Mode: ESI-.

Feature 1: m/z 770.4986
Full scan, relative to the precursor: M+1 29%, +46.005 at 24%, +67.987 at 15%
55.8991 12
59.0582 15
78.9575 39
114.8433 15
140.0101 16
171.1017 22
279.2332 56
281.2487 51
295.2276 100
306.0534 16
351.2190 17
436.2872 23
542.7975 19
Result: Best ion formula, uncertain: C41H73NO10P-. A better scan would help confirm this. Retention 2.6 min. Collision energy 32.5.
Annotated peaks: m/z 351.2190 C23H29NO2-• | m/z 306.0534 C14H13NO5P- | m/z 295.2276 C18H31O3- | m/z 281.2487 C18H33O2- | m/z 279.2332 C18H31O2- | m/z 171.1017 C9H15O3-

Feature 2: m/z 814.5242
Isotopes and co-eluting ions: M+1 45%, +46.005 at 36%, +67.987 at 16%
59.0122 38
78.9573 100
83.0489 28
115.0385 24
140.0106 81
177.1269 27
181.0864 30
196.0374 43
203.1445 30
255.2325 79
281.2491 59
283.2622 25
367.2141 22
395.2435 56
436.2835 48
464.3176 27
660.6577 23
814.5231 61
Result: Best ion formula, uncertain: C43H77NO11P-. Retention 2.6 min. Collision energy 32.5.
Annotated peaks: m/z 814.5231 precursor | m/z 436.2835 C21H43NO6P- | m/z 395.2435 C22H35O6- | m/z 367.2141 C23H29NO3-• | m/z 281.2491 C18H33O2- | m/z 255.2325 C16H31O2- | m/z 203.1445 C14H19O- | m/z 196.0374 C5H11NO5P- | m/z 181.0864 C10H13O3- | m/z 140.0106 C6H4O4-•

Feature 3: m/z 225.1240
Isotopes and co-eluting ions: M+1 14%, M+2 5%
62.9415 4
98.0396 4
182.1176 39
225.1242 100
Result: Ion C11H17N2O3-, likely [M-H]- of C11H18N2O3; structure open. Class: Diazines. A better scan would help confirm this. Retention 2.6 min. Collision energy 32.5.
Ranked candidates for C11H18N2O3 [M-H]-: pentobarbital, CCCC(C)C1(CC)C(=O)NC(=O)NC1=O, p=24% | Amobarbital, CCC1(CCC(C)C)C(=O)N=C(O)NC1=O, p=20% | 5-ethyl-5-pentan-3-yl-1,3-diazinane-2,4,6-trione, CCC(CC)C1(CC)C(=O)NC(=O)NC1=O, p=4% | 5-ethyl-5-(2-methylbutyl)-1,3-diazinane-2,4,6-trione, CCC(C)CC1(CC)C(=O)NC(=O)NC1=O, p=3% | other, p=49%
Annotated peaks: m/z 225.1242 precursor | m/z 182.1176 C10H16NO2- (HNCO lost)

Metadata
Species: Homo sapiens
Acquired on: Thermo Q Exactive Orbitrap
Material: whole blood
Clinical group: healthy control
Method: reversed-phase C18, negative mode
Extract: methanol
Sample: sample source: Whole blood; chromatography: Reversed phase; Phenomenex Kinetex C18 (30 x 2.1mm,1.7um)
Dataset: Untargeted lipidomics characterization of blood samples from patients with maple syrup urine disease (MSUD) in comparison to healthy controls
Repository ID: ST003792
